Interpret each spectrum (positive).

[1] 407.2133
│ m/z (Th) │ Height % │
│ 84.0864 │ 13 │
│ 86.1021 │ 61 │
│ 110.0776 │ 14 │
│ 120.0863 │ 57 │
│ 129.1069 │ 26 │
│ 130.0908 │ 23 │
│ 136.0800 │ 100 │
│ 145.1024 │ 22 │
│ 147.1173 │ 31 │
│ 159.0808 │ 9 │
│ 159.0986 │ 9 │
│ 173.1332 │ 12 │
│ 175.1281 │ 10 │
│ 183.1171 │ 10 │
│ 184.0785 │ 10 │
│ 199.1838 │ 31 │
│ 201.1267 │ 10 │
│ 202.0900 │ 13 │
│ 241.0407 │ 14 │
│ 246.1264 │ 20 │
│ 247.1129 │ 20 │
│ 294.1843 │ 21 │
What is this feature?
Small ions: 173.1332 C13H17+, 147.1173 C11H15+, 145.1024 C11H13+. No formula scored well. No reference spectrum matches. Eluted at 3.3 min.

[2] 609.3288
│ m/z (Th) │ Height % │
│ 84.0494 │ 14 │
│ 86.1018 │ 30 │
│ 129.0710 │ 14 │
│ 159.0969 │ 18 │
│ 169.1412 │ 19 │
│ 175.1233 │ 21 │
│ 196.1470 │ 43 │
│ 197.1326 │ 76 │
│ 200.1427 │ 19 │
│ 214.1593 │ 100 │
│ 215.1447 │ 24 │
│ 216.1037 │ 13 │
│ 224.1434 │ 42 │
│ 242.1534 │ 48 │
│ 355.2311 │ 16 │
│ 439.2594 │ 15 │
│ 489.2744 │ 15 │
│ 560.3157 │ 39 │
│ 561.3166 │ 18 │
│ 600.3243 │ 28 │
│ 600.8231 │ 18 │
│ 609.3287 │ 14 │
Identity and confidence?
Best ion formula, uncertain: C31H46N4NaO7+. This ion alone may not settle the call. Eluted at 3.3 min.
Assigned peaks: 129.0710 C10H9+; 175.1233 C11H15N2+; 197.1326 C15H17+; 200.1427 C12H19NNa+; 215.1447 C15H19O+; 216.1037 C13H14NO2+; 242.1534 C14H21NNaO+; 355.2311 C23H31O3+; 609.3287 C31H46N4NaO7+ (precursor)

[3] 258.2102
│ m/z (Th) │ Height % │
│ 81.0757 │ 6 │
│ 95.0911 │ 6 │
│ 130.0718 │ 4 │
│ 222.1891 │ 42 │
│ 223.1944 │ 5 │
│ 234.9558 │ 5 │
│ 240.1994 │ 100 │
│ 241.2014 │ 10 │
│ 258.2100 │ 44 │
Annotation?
Neutral losses: H2O to 240.1994, 2 H2O to 222.1891. No formula scored well. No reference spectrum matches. Eluted at 3.3 min.

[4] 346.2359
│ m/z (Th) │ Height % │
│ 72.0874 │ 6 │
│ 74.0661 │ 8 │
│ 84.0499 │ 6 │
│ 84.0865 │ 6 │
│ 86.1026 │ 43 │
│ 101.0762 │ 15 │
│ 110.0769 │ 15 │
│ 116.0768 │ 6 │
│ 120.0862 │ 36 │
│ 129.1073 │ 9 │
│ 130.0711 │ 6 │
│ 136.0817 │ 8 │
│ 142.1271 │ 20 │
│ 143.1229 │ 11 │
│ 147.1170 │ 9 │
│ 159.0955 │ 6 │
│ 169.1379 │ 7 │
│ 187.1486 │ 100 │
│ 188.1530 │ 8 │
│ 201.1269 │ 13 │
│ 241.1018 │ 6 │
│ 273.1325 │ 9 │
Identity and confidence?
Ion C16H32N3O5+, likely [M+H]+ of C16H31N3O5; structure open. Eluted at 3.3 min.

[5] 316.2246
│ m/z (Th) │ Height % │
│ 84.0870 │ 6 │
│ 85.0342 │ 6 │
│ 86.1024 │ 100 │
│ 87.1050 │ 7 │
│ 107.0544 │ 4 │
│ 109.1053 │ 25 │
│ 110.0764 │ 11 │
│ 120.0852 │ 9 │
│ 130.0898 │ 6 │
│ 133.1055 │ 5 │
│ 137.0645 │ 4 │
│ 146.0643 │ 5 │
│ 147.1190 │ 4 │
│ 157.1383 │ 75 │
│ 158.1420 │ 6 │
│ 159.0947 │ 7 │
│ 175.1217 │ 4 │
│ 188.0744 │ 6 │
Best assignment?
Best ion formula, uncertain: C15H30N3O4+. A better scan would help confirm this. Much of the strong signal is not assigned to this ion. Eluted at 3.3 min.

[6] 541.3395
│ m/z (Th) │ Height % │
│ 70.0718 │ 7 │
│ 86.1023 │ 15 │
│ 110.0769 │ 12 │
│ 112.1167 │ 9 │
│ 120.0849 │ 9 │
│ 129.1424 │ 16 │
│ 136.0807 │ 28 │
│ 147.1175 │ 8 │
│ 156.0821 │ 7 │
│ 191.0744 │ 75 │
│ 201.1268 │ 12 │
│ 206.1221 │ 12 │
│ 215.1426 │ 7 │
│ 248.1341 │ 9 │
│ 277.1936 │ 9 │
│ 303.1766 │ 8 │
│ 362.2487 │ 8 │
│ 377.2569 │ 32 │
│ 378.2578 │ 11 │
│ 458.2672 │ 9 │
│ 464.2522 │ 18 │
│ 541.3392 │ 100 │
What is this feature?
Ion C30H45N4O5+, likely [M+H]+ of C30H44N4O5; structure open. Eluted at 3.3 min.
Assigned peaks: 147.1175 C11H15+; 156.0821 C11H10N+; 191.0744 C14H9N+•; 201.1268 C12H15N3+•; 215.1426 C13H17N3+•; 277.1936 C16H25N2O2+; 303.1766 C22H23O+; 377.2569 C20H33N4O3+; 458.2672 C25H36N3O5+ loss of C5H9N; 541.3392 C30H45N4O5+ (precursor)

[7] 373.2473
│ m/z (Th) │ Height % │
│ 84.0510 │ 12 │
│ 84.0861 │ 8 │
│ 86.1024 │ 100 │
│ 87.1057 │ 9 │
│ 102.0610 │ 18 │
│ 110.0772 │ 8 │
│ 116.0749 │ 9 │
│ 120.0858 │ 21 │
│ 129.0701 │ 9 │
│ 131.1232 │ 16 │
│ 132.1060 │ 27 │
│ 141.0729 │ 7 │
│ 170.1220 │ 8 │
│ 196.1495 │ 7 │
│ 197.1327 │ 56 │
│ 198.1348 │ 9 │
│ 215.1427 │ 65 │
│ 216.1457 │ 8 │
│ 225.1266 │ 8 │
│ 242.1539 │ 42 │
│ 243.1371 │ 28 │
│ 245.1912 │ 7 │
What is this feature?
Ion C17H33N4O5+, likely [M+H]+ of C17H32N4O5; structure open. Eluted at 3.4 min.

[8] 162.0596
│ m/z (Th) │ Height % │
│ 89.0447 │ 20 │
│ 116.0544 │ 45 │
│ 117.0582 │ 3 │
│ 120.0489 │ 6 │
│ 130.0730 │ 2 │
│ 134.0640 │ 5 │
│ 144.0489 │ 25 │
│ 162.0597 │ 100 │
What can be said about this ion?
Ion formula C6H12NO2S+; adduct and structure open. A better scan would help confirm this. Eluted at 3.4 min.
Assigned peaks: 116.0544 C5H10NS+ loss of CH2O2; 120.0489 C4H10NOS+ loss of C2H2O; 134.0640 C5H12NOS+ loss of CO; 144.0489 C6H10NOS+ loss of H2O; 162.0597 C6H12NO2S+ (precursor)

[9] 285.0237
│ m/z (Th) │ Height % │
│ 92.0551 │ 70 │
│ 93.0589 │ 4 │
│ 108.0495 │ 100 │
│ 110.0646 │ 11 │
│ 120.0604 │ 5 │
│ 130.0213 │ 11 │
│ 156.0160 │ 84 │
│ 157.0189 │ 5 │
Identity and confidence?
Best ion formula, uncertain: C10H10ClN4O2S+. A better scan would help confirm this. Much of the strong signal is not assigned to this ion. Eluted at 3.4 min.

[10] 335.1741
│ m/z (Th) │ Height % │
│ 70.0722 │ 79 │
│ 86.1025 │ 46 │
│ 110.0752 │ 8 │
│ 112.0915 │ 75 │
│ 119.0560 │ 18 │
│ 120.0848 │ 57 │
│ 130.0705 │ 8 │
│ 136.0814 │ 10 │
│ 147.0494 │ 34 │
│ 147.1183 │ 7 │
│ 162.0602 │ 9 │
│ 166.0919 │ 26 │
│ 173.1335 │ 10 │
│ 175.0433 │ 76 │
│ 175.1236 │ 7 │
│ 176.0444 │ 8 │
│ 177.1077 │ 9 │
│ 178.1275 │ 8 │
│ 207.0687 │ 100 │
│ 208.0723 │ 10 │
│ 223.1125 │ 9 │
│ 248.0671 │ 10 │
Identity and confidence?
Best ion formula, uncertain: C16H23N4O4+. A better scan would help confirm this. Much of the strong signal is not assigned to this ion. Eluted at 3.4 min.

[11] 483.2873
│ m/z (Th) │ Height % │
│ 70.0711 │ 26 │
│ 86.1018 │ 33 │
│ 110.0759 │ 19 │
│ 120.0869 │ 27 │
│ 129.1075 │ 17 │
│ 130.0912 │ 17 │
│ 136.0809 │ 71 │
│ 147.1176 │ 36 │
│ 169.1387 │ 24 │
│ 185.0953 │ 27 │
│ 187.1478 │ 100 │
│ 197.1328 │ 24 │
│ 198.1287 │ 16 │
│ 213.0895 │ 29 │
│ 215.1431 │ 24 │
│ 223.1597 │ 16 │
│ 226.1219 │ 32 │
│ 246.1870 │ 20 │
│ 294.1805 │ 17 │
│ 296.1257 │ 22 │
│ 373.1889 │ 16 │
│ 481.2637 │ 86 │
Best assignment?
Small ions: 147.1176 C11H15+. No formula scored well. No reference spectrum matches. Eluted at 3.4 min.

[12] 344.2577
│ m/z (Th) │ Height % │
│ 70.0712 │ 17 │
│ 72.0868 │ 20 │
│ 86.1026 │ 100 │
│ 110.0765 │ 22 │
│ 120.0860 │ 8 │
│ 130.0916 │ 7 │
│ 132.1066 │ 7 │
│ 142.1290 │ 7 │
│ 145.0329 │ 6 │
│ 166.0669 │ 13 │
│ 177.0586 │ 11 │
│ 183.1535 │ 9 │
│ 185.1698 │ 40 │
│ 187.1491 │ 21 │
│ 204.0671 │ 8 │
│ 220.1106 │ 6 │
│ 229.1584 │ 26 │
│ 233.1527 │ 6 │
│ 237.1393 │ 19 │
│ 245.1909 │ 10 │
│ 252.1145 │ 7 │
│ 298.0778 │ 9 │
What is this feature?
Best ion formula, uncertain: C17H34N3O4+. Much of the strong signal is not assigned to this ion. Eluted at 3.5 min.

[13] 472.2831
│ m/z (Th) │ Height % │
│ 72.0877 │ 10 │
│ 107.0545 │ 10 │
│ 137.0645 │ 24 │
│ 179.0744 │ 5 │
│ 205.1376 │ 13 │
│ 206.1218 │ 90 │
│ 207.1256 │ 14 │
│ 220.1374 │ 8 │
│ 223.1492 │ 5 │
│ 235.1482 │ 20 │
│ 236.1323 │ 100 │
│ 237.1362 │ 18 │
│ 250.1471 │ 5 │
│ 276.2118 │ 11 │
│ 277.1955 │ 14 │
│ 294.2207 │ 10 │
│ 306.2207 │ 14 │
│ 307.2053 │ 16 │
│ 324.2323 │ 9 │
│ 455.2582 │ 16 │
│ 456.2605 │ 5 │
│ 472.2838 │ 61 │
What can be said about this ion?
Best ion formula, uncertain: C26H38N3O5+. Eluted at 3.5 min.
Assigned peaks: 223.1492 C17H19+; 235.1482 C18H19+; 236.1323 C16H16N2+•; 276.2118 C18H28O2+•; 277.1955 C21H25+; 307.2053 C17H27N2O3+; 455.2582 C26H35N2O5+ loss of NH3; 472.2838 C26H38N3O5+ (precursor)
Chance of each structure for C26H37N3O5 [M+H]+: COc1cc(CCC(=O)NCCCN(CCCCN)C(=O)CCc2ccc(O)cc2)ccc1O (in silico), p=7%; COc1cc(CCC(=O)NCCCCNCCCNC(=O)CCc2ccc(O)cc2)ccc1O (in silico), p=3%; something else, p=90%

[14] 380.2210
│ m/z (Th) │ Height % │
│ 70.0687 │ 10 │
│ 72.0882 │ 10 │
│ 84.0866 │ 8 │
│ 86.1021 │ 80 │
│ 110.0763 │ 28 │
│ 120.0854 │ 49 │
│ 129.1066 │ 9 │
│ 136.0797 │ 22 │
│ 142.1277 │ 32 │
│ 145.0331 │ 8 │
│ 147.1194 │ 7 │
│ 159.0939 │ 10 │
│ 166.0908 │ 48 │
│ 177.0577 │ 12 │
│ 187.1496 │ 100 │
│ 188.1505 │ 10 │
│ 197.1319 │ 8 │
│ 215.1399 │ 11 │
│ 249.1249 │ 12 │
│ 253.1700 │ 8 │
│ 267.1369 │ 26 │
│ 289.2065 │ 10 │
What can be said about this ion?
Ion C19H30N3O5+, likely [M+H]+ of C19H29N3O5; structure open. Much of the strong signal is not assigned to this ion. Eluted at 3.5 min.

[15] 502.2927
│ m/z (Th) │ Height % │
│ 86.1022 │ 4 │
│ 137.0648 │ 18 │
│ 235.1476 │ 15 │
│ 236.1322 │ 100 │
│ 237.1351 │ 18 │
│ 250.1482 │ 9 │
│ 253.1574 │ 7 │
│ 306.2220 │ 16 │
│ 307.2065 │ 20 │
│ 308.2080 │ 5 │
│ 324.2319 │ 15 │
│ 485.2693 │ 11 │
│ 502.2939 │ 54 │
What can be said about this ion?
Best ion formula, uncertain: C27H40N3O6+. Eluted at 3.5 min.
Assigned peaks: 236.1322 C16H16N2+•; 253.1574 C13H21N2O3+; 306.2220 C22H28N+; 307.2065 C22H27O+; 485.2693 C27H37N2O6+ loss of NH3; 502.2939 C27H40N3O6+ (precursor)
Chance of each structure for C27H39N3O6 [M+H]+: COc1cc(CCC(=O)NCCCN(CCCCN)C(=O)CCc2ccc(O)c(OC)c2)ccc1O (in silico), p=9%; COc1cc(CCC(=O)NCCCCNCCCNC(=O)CCc2ccc(O)c(OC)c2)ccc1O (in silico), p=4%; something else, p=87%

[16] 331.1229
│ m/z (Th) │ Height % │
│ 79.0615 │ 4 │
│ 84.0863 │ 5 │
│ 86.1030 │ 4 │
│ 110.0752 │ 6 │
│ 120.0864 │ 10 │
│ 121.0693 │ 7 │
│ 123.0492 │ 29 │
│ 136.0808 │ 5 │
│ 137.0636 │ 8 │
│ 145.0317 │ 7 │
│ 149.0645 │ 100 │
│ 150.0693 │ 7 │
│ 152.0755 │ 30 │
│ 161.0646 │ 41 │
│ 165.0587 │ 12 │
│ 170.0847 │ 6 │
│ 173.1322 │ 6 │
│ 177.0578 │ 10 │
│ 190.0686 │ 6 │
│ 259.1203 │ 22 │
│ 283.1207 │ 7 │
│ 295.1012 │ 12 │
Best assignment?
Neutral losses: 2 H2O to 295.1012. Candidate ion formulas, none certain: C16H19N4O2S+ (86% of fragment height). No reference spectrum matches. Eluted at 3.5 min.

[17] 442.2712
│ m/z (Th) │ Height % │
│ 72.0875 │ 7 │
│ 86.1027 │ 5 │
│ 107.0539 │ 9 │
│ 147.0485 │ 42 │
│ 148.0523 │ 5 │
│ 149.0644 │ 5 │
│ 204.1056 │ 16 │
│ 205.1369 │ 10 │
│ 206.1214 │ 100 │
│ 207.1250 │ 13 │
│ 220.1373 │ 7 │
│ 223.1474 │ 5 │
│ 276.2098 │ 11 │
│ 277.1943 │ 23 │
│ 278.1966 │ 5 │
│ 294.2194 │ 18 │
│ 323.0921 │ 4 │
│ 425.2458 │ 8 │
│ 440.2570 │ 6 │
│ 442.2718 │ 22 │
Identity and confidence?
Best ion formula, uncertain: C25H36N3O4+. A better scan would help confirm this. Much of the strong signal is not assigned to this ion. Eluted at 3.6 min.

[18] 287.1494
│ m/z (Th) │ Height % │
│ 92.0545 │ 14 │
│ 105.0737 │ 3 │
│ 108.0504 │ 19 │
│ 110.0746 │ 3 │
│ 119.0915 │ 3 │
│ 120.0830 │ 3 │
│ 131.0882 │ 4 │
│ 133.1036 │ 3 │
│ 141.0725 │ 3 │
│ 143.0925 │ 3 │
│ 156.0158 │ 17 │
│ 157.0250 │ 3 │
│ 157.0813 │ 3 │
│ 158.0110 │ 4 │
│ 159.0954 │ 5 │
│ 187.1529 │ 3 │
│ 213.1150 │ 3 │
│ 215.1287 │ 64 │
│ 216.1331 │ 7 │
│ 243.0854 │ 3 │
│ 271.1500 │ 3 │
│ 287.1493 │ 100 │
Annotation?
Ion C12H24NaO6+, likely [M+Na]+ of C12H24O6; structure open. Likely class: Carboxylic acids and derivatives. A better scan would help confirm this. Eluted at 3.6 min.
Assigned peaks: 215.1287 C11H19O4+ loss of CH5NaO2; 243.0854 C9H16NaO6+ loss of C3H8; 287.1493 C12H24NaO6+ (precursor)
Chance of each structure for C12H24O6 [M+Na]+: 3-[2-[2-(2-propoxyethoxy)ethoxy]ethoxy]propanoic acid, CCCOCCOCCOCCOCCC(=O)O, p=39%; something else, p=61%

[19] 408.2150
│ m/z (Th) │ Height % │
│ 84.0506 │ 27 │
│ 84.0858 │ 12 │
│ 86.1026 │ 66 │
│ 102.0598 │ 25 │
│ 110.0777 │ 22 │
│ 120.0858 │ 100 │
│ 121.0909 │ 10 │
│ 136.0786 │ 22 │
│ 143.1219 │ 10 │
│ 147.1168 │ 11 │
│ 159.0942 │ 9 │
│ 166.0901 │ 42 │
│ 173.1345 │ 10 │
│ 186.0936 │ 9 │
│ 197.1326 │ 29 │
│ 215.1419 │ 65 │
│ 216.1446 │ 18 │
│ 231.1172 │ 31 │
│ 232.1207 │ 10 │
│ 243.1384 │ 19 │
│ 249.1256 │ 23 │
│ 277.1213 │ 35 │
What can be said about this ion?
Ion formula C20H30N3O6+; adduct and structure open. A better scan would help confirm this. Eluted at 3.6 min.

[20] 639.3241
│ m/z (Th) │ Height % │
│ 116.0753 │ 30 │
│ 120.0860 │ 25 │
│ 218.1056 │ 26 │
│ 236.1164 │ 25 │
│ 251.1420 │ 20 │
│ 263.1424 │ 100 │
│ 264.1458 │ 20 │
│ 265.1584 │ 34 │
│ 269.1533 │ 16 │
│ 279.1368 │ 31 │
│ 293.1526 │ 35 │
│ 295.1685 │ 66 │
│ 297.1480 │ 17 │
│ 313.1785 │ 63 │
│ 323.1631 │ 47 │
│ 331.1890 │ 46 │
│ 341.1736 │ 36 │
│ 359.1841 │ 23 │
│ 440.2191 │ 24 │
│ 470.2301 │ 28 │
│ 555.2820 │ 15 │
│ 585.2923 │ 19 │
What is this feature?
Best ion formula, uncertain: C30H47N4O11+. Eluted at 3.6 min.
Assigned peaks: 218.1056 C12H14N2O2+•; 236.1164 C12H16N2O3+•; 251.1420 C13H19N2O3+; 263.1424 C14H19N2O3+; 265.1584 C17H19N3+•; 269.1533 C16H19N3O+•; 279.1368 C14H19N2O4+; 293.1526 C15H21N2O4+; 295.1685 C15H23N2O4+; 297.1480 C14H21N2O5+; 313.1785 C15H25N2O5+; 323.1631 C16H23N2O5+; 331.1890 C15H27N2O6+; 341.1736 C16H25N2O6+; 359.1841 C16H27N2O7+
Chance of each structure for C30H46N4O11 [M+H]+: CC(C)CC(NC(=O)C(NCC(=O)C(O)C(O)C(O)CO)C(C)O)C(=O)NC(Cc1ccccc1)C(=O)N1CCCC1C(=O)O (in silico), p=14%; something else, p=86%

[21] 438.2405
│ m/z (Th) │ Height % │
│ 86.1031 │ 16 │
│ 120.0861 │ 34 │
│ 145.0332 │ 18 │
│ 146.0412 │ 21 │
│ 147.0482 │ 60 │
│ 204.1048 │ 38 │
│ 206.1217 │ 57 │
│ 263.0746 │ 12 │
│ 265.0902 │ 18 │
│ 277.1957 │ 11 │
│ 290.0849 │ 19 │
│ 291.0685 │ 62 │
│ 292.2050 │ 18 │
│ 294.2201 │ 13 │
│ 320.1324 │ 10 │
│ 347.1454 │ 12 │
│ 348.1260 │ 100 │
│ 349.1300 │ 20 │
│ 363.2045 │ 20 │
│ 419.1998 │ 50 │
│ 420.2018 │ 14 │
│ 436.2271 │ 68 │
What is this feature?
Ion formula C25H32N3O4+; adduct and structure open. A better scan would help confirm this. Much of the strong signal is not assigned to this ion. Eluted at 3.6 min.

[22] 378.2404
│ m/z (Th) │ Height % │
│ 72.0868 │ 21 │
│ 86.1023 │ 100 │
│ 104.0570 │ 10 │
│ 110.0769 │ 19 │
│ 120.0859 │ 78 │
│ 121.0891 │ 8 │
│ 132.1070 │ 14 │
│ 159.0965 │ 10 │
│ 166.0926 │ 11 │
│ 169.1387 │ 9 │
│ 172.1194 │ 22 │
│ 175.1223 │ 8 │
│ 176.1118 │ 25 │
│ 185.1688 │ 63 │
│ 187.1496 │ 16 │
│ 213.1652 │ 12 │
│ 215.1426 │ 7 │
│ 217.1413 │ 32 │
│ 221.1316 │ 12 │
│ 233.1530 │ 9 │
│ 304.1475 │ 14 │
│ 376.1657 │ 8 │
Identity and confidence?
Best ion formula, uncertain: C20H32N3O4+. Much of the strong signal is not assigned to this ion. Eluted at 3.7 min.

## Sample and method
Source: Mus musculus
Mass spectrometer: impact
Sample: treatment: Trypanosoma cruzi infection (CL+Luc); health: Chagas disease (infected); extract: 50% methanol; method: LC-MS C18 positive ESI, maXis Impact; infection phase: pre; time: day 0 post-infection; latitude and longitude as deposited: 32.84 N, 117.26 W; material: feces
Accession: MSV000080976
